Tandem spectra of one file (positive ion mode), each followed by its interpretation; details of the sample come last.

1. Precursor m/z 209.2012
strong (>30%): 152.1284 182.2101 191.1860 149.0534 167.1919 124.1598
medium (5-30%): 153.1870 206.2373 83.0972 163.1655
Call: Composition C13H25N2+; not identified further. A better scan would help confirm this. RT 26.2 min.

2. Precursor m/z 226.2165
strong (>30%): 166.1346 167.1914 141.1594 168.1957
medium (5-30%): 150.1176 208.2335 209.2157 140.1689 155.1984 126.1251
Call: Ion formula probably C14H28NO+. A better scan would help confirm this. RT 26.3 min.

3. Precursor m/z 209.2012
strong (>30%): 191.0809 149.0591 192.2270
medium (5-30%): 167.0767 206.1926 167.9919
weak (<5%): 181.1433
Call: Composition C13H25N2+; not identified further. A better scan would help confirm this. RT 26.4 min.

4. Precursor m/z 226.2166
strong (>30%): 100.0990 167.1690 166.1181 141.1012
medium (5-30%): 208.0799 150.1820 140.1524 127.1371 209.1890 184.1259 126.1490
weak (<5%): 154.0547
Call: Ion formula probably C14H28NO+. A better scan would help confirm this. RT 26.4 min.

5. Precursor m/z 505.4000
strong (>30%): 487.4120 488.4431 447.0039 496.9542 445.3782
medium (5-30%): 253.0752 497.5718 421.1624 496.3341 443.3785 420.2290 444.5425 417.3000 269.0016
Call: Ion formula probably C30H53N2O4+. A better scan would help confirm this. RT 26.4 min.

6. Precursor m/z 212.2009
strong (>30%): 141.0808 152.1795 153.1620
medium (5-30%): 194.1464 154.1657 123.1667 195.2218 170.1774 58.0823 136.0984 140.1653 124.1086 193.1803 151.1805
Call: Ion formula probably C13H26NO+. A better scan would help confirm this. RT 26.5 min.

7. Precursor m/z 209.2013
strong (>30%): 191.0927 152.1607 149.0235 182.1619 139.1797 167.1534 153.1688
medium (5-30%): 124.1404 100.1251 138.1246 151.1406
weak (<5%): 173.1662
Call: Composition C13H25N2+; not identified further. A better scan would help confirm this. RT 26.6 min.

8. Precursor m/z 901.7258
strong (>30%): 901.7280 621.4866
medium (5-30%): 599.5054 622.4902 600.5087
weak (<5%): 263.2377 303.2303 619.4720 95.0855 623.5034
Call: Ion formula probably C57H98NaO6+. RT 26.7 min.
Assigned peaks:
95.0855: C7H11+
263.2377: C18H31O+
303.2303: C18H32NaO2+
599.5054: C39H67O4+
901.7280: C57H98NaO6+ precursor

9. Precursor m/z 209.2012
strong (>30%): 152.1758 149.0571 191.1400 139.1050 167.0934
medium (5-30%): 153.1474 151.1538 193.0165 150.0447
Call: Composition C13H25N2+; not identified further. A better scan would help confirm this. RT 26.8 min.

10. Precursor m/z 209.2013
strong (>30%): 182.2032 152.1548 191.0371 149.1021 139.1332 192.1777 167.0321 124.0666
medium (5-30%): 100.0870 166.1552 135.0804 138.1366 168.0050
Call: Composition C13H25N2+; not identified further. A better scan would help confirm this. RT 26.9 min.

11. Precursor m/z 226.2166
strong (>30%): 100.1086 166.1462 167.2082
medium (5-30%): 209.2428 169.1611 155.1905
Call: Ion formula probably C14H28NO+. A better scan would help confirm this. RT 26.9 min.

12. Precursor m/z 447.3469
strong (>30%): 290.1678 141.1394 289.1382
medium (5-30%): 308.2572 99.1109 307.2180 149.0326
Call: Ion formula probably C28H47O4+. A better scan would help confirm this. Some main peaks are unassigned, so the spectrum may be mixed. RT 26.9 min.

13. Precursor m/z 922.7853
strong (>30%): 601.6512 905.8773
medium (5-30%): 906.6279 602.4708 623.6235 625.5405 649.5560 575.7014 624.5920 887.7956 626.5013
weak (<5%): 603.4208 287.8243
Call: Ion formula probably C59H104NO6+. RT 27.0 min.
Assigned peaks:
624.5920: C39H78NO4+
625.5405: C38H73O6+
649.5560: C44H73O3+

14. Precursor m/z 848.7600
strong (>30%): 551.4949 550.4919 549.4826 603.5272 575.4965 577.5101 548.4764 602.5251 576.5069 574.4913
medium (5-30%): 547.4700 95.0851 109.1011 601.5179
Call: Composition C53H100NO6+; not identified further. The selected precursor is its M+2 isotope peak. RT 27.0 min.

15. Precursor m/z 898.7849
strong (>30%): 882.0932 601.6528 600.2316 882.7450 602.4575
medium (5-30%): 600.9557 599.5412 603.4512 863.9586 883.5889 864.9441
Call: Ion formula probably C57H104NO6+. Some main peaks are unassigned, so the spectrum may be mixed. RT 27.1 min.

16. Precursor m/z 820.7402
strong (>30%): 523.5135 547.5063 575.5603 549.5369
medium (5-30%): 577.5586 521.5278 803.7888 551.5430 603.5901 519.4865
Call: Composition C51H98NO6+; not identified further. A better scan would help confirm this. RT 27.2 min.

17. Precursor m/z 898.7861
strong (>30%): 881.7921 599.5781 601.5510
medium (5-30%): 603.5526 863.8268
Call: Ion formula probably C57H104NO6+. A better scan would help confirm this. RT 27.2 min.

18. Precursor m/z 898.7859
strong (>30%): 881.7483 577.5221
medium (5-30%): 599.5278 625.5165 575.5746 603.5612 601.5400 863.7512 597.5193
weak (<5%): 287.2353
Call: Ion formula probably C57H104NO6+. A better scan would help confirm this. RT 27.4 min.
Assigned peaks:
599.5278: C39H69NO3+•
601.5400: C36H73O6+
603.5612: C39H73NO3+•
863.7512: C57H99O5+ (loss of H2O + NH3)

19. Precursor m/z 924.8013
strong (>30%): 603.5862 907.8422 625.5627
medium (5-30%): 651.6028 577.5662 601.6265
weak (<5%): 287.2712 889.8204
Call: Ion formula probably C59H106NO6+. RT 27.4 min.
Assigned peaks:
603.5862: C44H75+

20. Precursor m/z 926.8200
strong (>30%): 909.7792 627.5456
medium (5-30%): 629.5613 601.5330 603.5328 599.5197 891.7900
weak (<5%): 578.5653
Call: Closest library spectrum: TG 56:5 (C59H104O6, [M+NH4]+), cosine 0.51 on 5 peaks; too weak to name it. No formula scored well. RT 27.6 min.

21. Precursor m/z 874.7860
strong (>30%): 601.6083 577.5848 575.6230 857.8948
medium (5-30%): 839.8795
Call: Ion formula probably C55H104NO6+. A better scan would help confirm this. RT 27.7 min.

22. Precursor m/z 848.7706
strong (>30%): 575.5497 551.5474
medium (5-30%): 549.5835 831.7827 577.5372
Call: Ion formula probably C53H102NO6+. A better scan would help confirm this. RT 27.7 min.

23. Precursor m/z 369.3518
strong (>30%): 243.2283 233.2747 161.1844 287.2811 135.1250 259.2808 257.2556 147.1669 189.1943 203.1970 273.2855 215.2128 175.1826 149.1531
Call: Composition C27H45+; not identified further. A better scan would help confirm this. Some main peaks are unassigned, so the spectrum may be mixed. RT 27.7 min.

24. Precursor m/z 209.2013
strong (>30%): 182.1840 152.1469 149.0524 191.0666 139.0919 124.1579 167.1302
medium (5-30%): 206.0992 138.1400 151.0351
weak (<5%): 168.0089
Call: Composition C13H25N2+; not identified further. A better scan would help confirm this. RT 27.8 min.

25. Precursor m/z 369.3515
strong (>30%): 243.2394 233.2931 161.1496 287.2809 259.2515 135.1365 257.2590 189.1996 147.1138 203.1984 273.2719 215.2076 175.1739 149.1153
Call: Ion formula probably C27H45+. A better scan would help confirm this. Some main peaks are unassigned, so the spectrum may be mixed. RT 27.8 min.

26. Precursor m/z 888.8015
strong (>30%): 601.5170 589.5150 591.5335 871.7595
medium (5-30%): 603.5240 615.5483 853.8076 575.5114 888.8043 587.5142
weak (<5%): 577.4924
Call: Composition C56H106NO6+; not identified further. RT 27.9 min.

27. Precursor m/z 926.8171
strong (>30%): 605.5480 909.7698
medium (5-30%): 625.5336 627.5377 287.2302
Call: Composition C59H108NO6+; not identified further. A better scan would help confirm this. RT 27.9 min.

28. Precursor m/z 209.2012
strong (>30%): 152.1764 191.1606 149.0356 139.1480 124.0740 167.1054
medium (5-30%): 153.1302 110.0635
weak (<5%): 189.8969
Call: Composition C13H25N2+; not identified further. A better scan would help confirm this. RT 27.9 min.

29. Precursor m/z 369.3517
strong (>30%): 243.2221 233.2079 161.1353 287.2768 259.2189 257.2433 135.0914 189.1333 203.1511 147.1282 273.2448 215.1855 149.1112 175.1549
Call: Ion formula probably C27H45+. A better scan would help confirm this. Some main peaks are unassigned, so the spectrum may be mixed. RT 28.0 min.

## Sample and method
Mass spectrometer: LTQ Velos ETD
Run type: pooled QC
Method: lipidomics LC-MS/MS positive mode
Project: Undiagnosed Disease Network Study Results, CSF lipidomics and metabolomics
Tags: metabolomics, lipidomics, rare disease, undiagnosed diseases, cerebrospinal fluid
